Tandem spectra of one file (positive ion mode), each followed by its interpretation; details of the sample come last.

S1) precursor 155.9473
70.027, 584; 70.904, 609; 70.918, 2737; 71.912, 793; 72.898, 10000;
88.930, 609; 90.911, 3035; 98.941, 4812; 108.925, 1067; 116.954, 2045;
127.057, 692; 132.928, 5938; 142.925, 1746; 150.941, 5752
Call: Likely inorganic or metal-containing ion. (p = 0.80). Observed at 4 s.

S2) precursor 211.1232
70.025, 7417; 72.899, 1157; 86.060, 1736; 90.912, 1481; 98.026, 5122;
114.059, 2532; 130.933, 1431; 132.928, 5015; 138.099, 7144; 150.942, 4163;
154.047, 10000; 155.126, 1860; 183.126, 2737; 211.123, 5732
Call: No formula scored well. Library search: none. Observed at 8 s.

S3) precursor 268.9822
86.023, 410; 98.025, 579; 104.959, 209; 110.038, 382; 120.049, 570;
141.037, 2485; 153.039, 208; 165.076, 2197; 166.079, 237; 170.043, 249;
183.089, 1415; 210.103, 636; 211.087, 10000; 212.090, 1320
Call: Likely inorganic or metal-containing ion. A better scan would help confirm this. (p = 0.78). Observed at 14 s.

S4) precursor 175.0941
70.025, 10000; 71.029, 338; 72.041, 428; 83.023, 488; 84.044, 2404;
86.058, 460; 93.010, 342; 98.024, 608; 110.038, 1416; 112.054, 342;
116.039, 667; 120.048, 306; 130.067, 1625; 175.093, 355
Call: No formula scored well. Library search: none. Observed at 18 s.

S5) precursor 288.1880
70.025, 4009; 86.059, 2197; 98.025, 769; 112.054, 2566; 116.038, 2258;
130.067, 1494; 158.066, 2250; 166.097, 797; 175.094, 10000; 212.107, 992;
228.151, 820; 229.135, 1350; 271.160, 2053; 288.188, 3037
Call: Neutral losses: NH3 to 271.160. Low-mass fragments fit 86.059 C4H8NO+. No formula scored well. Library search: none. Observed at 19 s.

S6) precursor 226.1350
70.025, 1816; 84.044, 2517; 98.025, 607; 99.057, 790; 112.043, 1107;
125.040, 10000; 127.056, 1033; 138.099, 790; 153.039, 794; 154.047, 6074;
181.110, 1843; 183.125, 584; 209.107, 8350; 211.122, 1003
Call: Tentative composition C14H16N3+. A better scan would help confirm this. Observed at 20 s.

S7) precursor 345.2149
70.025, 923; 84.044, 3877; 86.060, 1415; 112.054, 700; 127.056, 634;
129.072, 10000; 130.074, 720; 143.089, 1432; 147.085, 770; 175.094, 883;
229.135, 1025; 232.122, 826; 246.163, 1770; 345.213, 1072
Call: Low-mass fragments fit 86.060 C4H8NO+, 84.044 C4H6NO+. Commonly read as 84.044 (glutamate or glutamine fragment), though other structures fit. No formula scored well. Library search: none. Observed at 22 s.

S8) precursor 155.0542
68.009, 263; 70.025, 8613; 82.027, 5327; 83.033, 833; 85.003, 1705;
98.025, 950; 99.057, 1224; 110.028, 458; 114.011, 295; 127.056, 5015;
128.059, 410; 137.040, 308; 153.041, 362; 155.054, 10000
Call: Tentative composition C3H8N4NaO2+. This spectrum alone may not be enough to confirm it. (p = 0.80). Observed at 24 s.
Assigned peaks: m/z 155.054 C3H8N4NaO2+ (precursor); m/z 85.003 C2HN2O2+; m/z 70.025 CH5NNaO+
Candidates for C3H8N4O2 [M+Na]+, with the chance of each: 0.54 methylenediurea, NC(=O)NCNC(N)=O; 0.46 not listed

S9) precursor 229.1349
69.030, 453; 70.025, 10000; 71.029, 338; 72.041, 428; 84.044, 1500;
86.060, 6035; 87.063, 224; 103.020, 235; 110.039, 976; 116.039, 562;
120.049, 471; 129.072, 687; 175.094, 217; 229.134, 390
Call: Low-mass fragments fit 86.060 C4H8NO+, 84.044 C4H6NO+. Commonly read as 84.044 (glutamate or glutamine fragment), though other structures fit. No formula scored well. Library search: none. Observed at 27 s.

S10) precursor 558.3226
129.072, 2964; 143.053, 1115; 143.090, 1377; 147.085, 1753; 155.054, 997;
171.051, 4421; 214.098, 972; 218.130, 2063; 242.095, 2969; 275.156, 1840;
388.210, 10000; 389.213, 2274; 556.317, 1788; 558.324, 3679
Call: No formula scored well. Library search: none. Observed at 27 s.

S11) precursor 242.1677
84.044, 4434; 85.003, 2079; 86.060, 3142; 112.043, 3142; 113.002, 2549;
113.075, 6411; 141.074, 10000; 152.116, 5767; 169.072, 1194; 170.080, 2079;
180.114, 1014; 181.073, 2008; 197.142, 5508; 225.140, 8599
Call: Neutral losses: NH3 to 225.140. No formula scored well. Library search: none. Observed at 28 s.

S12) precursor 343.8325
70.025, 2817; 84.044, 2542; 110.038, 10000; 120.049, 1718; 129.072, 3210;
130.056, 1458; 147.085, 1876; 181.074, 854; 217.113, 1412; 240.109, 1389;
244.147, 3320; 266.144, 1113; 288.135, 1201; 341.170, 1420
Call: No formula scored well. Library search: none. Observed at 32 s.

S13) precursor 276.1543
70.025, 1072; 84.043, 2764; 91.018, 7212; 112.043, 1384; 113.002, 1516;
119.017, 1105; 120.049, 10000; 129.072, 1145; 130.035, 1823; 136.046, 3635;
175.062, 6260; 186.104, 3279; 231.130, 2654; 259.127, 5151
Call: Neutral losses: NH3 to 259.127. No formula scored well. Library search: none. Observed at 32 s.

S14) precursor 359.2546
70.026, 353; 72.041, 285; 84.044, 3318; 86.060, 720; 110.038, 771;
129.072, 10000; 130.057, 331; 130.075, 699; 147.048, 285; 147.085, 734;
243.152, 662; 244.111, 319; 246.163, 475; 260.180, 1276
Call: Low-mass fragments fit 86.060 C4H8NO+, 84.044 C4H6NO+. Commonly read as 84.044 (glutamate or glutamine fragment), though other structures fit. No formula scored well. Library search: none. Observed at 35 s.

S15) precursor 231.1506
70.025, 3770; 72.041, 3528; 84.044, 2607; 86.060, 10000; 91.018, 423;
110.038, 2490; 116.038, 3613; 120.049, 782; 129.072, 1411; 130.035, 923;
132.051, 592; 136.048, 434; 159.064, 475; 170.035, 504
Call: Low-mass fragments fit 86.060 C4H8NO+, 84.044 C4H6NO+. Commonly read as 84.044 (glutamate or glutamine fragment), though other structures fit. No formula scored well. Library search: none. Observed at 35 s.

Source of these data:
Organism: Paenibacillus
Acquired on: impact HD
Preparation in this study: Culture extracts by C18 SPE eluted with methanol; UltiMate 3000 UPLC, Kinetex C18 column (50x2.1 mm), Bruker maXis Impact Q-TOF, ESI positive mode.
Run details: material: bacterial culture extract; medium: BHI; treatment: coffee extract; time: 48 h
Data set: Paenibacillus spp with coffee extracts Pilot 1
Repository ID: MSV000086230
